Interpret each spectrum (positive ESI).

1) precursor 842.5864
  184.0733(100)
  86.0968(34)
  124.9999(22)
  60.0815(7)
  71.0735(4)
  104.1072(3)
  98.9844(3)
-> Tentatively the lipid PC 38:4;O2 (C46H84NO10P, [M+H]+). Retention 3.5 min.
Peaks:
  60.0815 C3H10N+
  86.0968 C5H12N+
  124.9999 C2H6O4P+
  184.0733 C5H15NO4P+

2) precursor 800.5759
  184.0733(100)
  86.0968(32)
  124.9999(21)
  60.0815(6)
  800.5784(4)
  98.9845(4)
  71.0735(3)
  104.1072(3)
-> Ion formula probably C44H83NO9P+. Retention 3.5 min.
Peaks:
  60.0815 C3H10N+
  86.0968 C5H12N+
  124.9999 C2H6O4P+
  184.0733 C5H15NO4P+
  800.5784 precursor

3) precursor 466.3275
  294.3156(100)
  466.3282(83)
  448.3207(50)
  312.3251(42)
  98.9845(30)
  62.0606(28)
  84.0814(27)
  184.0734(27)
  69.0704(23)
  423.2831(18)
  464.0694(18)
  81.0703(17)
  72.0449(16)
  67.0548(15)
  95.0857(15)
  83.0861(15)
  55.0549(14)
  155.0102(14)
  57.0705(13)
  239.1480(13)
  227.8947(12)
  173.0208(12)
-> Tentatively the lipid LPE O-18:1 (C23H48NO6P, [M+H]+). Retention 3.5 min.
Peaks:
  55.0549 C4H7+
  57.0705 C4H9+
  62.0606 C2H8NO+
  67.0548 C5H7+
  69.0704 C5H9+
  72.0449 C3H6NO+
  81.0703 C6H9+
  83.0861 C6H11+
  84.0814 C5H10N+
  95.0857 C7H11+
  98.9845 H4O4P+
  155.0102 C3H8O5P+
  173.0208 C3H10O6P+
  184.0734 C5H15NO4P+
  294.3156 C20H40N+ loss of C3H9O6P
  448.3207 C23H47NO5P+ loss of H2O
  466.3282 precursor

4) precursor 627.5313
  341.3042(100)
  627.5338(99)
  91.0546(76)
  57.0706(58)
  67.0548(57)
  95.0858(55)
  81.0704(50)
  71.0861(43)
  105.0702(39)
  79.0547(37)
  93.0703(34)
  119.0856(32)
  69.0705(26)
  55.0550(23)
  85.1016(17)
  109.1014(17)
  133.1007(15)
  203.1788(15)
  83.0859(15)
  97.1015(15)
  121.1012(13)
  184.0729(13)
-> Ion formula probably C41H71O4+. Retention 3.5 min.
Peaks:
  55.0550 C4H7+
  57.0706 C4H9+
  67.0548 C5H7+
  69.0705 C5H9+
  71.0861 C5H11+
  79.0547 C6H7+
  81.0704 C6H9+
  83.0859 C6H11+
  85.1016 C6H13+
  91.0546 C7H7+
  93.0703 C7H9+
  95.0858 C7H11+
  97.1015 C7H13+
  105.0702 C8H9+
  109.1014 C8H13+
  119.0856 C9H11+
  121.1012 C9H13+
  133.1007 C10H13+
  184.0729 C9H12O4+•
  627.5338 precursor

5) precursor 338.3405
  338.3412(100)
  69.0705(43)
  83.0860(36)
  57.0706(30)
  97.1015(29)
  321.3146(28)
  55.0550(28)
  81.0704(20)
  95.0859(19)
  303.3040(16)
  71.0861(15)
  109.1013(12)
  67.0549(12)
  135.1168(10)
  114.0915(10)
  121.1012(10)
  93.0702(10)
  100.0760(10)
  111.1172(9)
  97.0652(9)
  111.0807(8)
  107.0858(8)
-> Likely formula C22H43NO ([M+H]+, ion C22H44NO+). Retention 3.5 min.
Peaks:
  55.0550 C4H7+
  57.0706 C4H9+
  67.0549 C5H7+
  69.0705 C5H9+
  71.0861 C5H11+
  81.0704 C6H9+
  83.0860 C6H11+
  93.0702 C7H9+
  95.0859 C7H11+
  97.0652 C6H9O+
  97.1015 C7H13+
  100.0760 C5H10NO+
  107.0858 C8H11+
  109.1013 C8H13+
  111.0807 C7H11O+
  111.1172 C8H15+
  114.0915 C6H12NO+
  121.1012 C9H13+
  135.1168 C10H15+
  303.3040 C22H39+ loss of H2O + NH3
  321.3146 C22H41O+ loss of NH3
  338.3412 precursor

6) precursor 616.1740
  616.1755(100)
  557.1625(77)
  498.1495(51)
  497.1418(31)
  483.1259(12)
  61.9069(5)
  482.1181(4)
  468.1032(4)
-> Candidate ion formulas, none certain: C40H26NO6+, score 0.10. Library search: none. Retention 3.6 min.

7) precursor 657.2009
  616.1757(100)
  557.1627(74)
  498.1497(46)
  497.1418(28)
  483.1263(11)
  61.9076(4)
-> Candidate ion formulas, none certain: C42H29N2O6+, score 0.09. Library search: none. Retention 3.6 min.

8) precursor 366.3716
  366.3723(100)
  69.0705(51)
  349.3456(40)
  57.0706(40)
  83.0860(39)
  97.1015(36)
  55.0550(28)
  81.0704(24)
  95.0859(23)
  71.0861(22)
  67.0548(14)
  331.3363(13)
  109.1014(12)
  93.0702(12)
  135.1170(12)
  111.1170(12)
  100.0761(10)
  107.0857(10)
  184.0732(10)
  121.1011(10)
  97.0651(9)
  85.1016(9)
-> Likely formula C24H47NO ([M+H]+, ion C24H48NO+). Retention 3.6 min.
Peaks:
  55.0550 C4H7+
  57.0706 C4H9+
  67.0548 C5H7+
  69.0705 C5H9+
  71.0861 C5H11+
  81.0704 C6H9+
  83.0860 C6H11+
  85.1016 C6H13+
  93.0702 C7H9+
  95.0859 C7H11+
  97.0651 C6H9O+
  97.1015 C7H13+
  100.0761 C5H10NO+
  107.0857 C8H11+
  109.1014 C8H13+
  111.1170 C8H15+
  121.1011 C9H13+
  135.1170 C10H15+
  331.3363 C24H43+ loss of H2O + NH3
  349.3456 C24H45O+ loss of NH3
  366.3723 precursor

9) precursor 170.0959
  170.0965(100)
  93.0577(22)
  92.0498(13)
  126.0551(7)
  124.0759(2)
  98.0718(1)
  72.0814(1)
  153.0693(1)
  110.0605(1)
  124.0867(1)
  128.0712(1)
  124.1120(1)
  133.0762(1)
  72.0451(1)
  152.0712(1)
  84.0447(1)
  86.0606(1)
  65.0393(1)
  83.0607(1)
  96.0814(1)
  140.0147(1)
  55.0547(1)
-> Composition C12H12N+; not identified further. This scan alone may not settle the call. Retention 3.6 min.
Peaks:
  92.0498 C6H6N+ loss of C6H6
  93.0577 C6H7N+•
  153.0693 C12H9+ loss of NH3
  170.0965 precursor

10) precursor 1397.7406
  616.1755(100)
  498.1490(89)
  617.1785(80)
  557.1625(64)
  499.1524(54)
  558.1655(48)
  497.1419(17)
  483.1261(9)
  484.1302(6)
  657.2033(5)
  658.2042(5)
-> Ion formula probably C64H119O28P2+. This ion alone may not settle the call. Much of the strong signal is not assigned to this ion. Retention 3.7 min.

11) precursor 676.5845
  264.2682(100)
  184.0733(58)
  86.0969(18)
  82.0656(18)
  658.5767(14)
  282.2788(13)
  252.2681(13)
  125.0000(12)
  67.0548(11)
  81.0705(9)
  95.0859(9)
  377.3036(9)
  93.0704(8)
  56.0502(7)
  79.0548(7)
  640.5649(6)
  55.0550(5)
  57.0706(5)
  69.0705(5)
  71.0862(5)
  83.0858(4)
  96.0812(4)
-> Mass differences fit H2O to 658.5767. Low-mass fragments fit 95.0859 C7H11+, 93.0704 C7H9+, 86.0969 C5H12N+, 82.0656 C5H8N+, 81.0705 C6H9+, 79.0548 C6H7+, 67.0548 C5H7+, 57.0706 C4H9+, 56.0502 C3H6N+, 55.0550 C4H7+. No confident formula. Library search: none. Retention 3.7 min.

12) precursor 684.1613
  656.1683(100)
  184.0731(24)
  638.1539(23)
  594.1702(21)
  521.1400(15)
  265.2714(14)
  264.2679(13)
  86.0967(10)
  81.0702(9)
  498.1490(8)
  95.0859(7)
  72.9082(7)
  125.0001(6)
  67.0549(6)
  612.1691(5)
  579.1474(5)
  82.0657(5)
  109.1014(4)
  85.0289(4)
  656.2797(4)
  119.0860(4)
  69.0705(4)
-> Mass differences fit CO to 656.1683. Low-mass fragments fit 95.0859 C7H11+, 86.0967 C5H12N+, 81.0702 C6H9+, 67.0549 C5H7+. No confident formula. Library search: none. Retention 3.7 min.

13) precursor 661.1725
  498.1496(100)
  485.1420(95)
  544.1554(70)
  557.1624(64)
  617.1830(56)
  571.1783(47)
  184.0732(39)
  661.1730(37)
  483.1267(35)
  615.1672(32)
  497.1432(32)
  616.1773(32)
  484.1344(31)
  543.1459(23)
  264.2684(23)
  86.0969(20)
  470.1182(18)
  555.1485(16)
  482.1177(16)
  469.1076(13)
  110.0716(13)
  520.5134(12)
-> Mass differences fit C6H8O6 to 485.1420. Low-mass fragments fit 110.0716 C5H8N3+, 86.0969 C5H12N+. No confident formula. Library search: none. Retention 3.7 min.

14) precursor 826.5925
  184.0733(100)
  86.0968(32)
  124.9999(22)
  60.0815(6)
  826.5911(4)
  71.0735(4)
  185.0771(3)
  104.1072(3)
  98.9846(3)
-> Likely formula C46H84NO9P ([M+H]+, ion C46H85NO9P+). Retention 3.8 min.
Peaks:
  60.0815 C3H10N+
  86.0968 C5H12N+
  124.9999 C2H6O4P+
  184.0733 C5H15NO4P+
  826.5911 precursor

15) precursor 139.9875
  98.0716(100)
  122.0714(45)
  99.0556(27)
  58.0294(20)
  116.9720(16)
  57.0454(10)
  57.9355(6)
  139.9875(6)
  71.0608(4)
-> No confident formula. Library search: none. Retention 3.8 min.

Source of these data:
Sample origin: Golden Syrian hamster
Acquired on: Q Exactive Plus
Treatment: antibiotics
Material: spleen
Health: infected with Leishmania donovani
Method: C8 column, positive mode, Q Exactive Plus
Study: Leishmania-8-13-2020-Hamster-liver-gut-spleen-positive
